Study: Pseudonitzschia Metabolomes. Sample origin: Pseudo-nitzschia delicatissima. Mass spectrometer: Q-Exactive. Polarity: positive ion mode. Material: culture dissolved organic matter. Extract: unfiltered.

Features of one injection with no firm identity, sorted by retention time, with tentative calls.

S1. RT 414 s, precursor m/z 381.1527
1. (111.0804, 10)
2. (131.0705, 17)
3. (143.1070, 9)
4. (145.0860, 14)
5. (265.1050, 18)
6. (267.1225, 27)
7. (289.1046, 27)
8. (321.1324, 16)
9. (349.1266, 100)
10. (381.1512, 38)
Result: Ion C17H26NaO8+, likely [M+Na]+ of C17H26O8; structure open. Another ion of the same compound would help confirm this. Estimated probability 0.77.
Peak assignments: 381.1512: C17H26NaO8+ (precursor); 349.1266: C16H22NaO7+ (CH4O lost); 321.1324: C15H22NaO6+ (C2H4O2 lost); 289.1046: C14H18NaO5+ (C3H8O3 lost); 267.1225: C14H19O5+ (C3H7NaO3 lost); 265.1050: C12H18NaO5+ (C5H8O3 lost); 145.0860: C7H13O3+; 143.1070: C8H15O2+; 131.0705: C6H11O3+; 111.0804: C7H11O+

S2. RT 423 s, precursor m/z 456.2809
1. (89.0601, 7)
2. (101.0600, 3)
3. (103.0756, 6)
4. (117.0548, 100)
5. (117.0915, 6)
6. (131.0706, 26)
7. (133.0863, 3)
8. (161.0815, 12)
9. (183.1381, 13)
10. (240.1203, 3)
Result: Ion C20H42NO10+, likely [M+NH4]+ of C20H38O10; structure open. Estimated probability 0.90.
Candidates for C20H38O10 [M+NH4]+, with the chance of each: C=CCOCCOCCOCCOCCOCCOCCOCCOCC(=O)OC 9%; COC(=O)COCCOCCOCCOCCOCCOCCOC1CCCCO1 7%; none of these 84%
Peak assignments: 183.1381: C11H19O2+; 161.0815: C7H13O4+; 131.0706: C6H11O3+; 117.0915: C6H13O2+; 117.0548: C5H9O3+; 103.0756: C5H11O2+; 89.0601: C4H9O2+

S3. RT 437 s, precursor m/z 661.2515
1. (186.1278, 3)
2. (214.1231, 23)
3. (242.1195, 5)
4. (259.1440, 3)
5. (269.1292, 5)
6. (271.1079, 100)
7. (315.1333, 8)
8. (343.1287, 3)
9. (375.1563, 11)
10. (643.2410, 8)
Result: Tentative composition C34H37N4O10+. Estimated probability 0.51.
Peak assignments: 643.2410: C34H35N4O9+ (H2O lost); 375.1563: C19H23N2O6+; 315.1333: C17H19N2O4+; 271.1079: C15H15N2O3+; 269.1292: C16H17N2O2+; 214.1231: C14H16NO+

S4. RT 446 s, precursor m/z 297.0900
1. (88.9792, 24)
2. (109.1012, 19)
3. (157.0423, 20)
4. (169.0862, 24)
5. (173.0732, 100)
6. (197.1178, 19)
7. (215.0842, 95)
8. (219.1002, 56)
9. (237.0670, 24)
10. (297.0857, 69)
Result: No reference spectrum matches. No confident formula. Small ions: 109.1012 C8H13+.

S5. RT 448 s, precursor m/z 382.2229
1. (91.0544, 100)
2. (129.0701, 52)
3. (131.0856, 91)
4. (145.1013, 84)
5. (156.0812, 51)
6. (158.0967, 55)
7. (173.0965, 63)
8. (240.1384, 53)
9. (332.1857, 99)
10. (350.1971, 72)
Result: Tentative composition C20H32NO6+. Estimated probability 0.82.
Peak assignments: 350.1971: C19H28NO5+ (CH4O lost); 332.1857: C19H26NO4+ (CH6O2 lost); 173.0965: C12H13O+; 158.0967: C11H12N+; 156.0812: C11H10N+; 145.1013: C11H13+; 131.0856: C10H11+; 129.0701: C10H9+; 91.0544: C7H7+

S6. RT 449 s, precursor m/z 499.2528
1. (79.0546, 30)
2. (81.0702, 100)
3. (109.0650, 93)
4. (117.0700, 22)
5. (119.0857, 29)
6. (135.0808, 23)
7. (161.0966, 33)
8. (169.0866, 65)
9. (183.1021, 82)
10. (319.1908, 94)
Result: Tentatively COC(=O)CCC1C(OC(C)=O)CC(OC(C)=O)C1C=CC(CCCC(C)OC(C)=O)OC(C)=O or a related isomer (C25H38O10, [M+H]+). Estimated probability 0.50.
Peak assignments: 319.1908: C19H27O4+ (C6H12O6 lost); 183.1021: C10H15O3+; 169.0866: C9H13O3+; 161.0966: C11H13O+; 135.0808: C9H11O+; 119.0857: C9H11+; 117.0700: C9H9+; 109.0650: C7H9O+; 81.0702: C6H9+; 79.0546: C6H7+

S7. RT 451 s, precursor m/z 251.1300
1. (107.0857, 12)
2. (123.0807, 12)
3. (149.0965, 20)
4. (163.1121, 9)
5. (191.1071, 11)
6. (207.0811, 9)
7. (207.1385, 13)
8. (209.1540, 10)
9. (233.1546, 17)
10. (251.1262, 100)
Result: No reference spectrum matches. No confident formula. Small ions: 163.1121 C11H15O+, 149.0965 C10H13O+, 123.0807 C8H11O+, 107.0857 C8H11+.

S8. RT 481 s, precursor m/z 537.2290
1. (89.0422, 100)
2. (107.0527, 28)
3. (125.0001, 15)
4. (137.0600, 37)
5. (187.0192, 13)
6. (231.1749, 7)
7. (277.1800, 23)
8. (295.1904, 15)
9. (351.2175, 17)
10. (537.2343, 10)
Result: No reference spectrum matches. Formula candidates: C26H42KO7S+ (100% of fragment height).

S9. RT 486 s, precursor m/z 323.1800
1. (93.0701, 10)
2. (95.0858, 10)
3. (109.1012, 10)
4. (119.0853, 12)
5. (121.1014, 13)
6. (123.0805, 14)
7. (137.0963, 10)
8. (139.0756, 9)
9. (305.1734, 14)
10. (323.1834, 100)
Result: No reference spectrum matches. No confident formula. Small ions: 137.0963 C9H13O+, 123.0805 C8H11O+, 121.1014 C9H13+, 119.0853 C9H11+, 109.1012 C8H13+, 95.0858 C7H11+, 93.0701 C7H9+.

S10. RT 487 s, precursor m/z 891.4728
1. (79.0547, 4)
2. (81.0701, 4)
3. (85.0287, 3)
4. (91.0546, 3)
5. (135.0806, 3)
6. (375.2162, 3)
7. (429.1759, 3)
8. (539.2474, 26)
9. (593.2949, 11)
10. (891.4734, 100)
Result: Tentative composition C45H72NaO16+. Estimated probability 0.66.
Peak assignments: 891.4734: C45H72NaO16+ (precursor); 429.1759: C20H29O10+; 135.0806: C9H11O+; 91.0546: C7H7+; 85.0287: C4H5O2+; 81.0701: C6H9+; 79.0547: C6H7+

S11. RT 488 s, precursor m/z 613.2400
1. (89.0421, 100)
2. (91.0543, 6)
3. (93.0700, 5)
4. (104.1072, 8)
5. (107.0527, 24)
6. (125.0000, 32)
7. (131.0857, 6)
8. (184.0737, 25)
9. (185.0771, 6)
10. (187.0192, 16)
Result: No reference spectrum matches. No confident formula. Small ions: 131.0857 C10H11+, 104.1072 C5H14NO+, 93.0700 C7H9+, 91.0543 C7H7+.

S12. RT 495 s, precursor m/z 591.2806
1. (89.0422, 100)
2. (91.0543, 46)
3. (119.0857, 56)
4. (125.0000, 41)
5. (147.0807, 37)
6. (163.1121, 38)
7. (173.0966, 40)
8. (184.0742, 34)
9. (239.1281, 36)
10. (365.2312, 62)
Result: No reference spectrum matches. No confident formula. Small ions: 163.1121 C11H15O+, 119.0857 C9H11+, 91.0543 C7H7+.

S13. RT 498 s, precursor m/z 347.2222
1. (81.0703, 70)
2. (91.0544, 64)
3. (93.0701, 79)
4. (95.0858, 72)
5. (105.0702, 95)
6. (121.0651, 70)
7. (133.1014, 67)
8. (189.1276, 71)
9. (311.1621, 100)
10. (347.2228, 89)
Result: Ion C21H31O4+, likely [M+H]+ of C21H30O4; structure open. Estimated probability 0.85.
Candidates for C21H30O4 [M+H]+, with the chance of each: Corticosterone, CC12CCC(=O)C=C1CCC1C2C(O)CC2(C)C(C(=O)CO)CCC12 13%; none of these 87%
Peak assignments: 347.2228: C21H31O4+ (precursor); 189.1276: C13H17O+ (C8H14O3 lost); 133.1014: C10H13+; 121.0651: C8H9O+; 105.0702: C8H9+; 95.0858: C7H11+; 93.0701: C7H9+; 91.0544: C7H7+; 81.0703: C6H9+

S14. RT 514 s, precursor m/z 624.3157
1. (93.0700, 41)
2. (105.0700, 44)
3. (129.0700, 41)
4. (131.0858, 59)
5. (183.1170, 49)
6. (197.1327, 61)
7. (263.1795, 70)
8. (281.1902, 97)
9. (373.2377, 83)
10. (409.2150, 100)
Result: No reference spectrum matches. No confident formula. Small ions: 131.0858 C10H11+, 129.0700 C10H9+, 105.0700 C8H9+, 93.0700 C7H9+.

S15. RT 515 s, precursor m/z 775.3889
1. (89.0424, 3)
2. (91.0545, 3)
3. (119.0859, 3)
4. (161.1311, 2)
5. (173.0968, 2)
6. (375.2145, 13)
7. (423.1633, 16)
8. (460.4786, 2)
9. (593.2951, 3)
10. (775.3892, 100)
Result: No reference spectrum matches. No confident formula. Small ions: 119.0859 C9H11+, 91.0545 C7H7+.
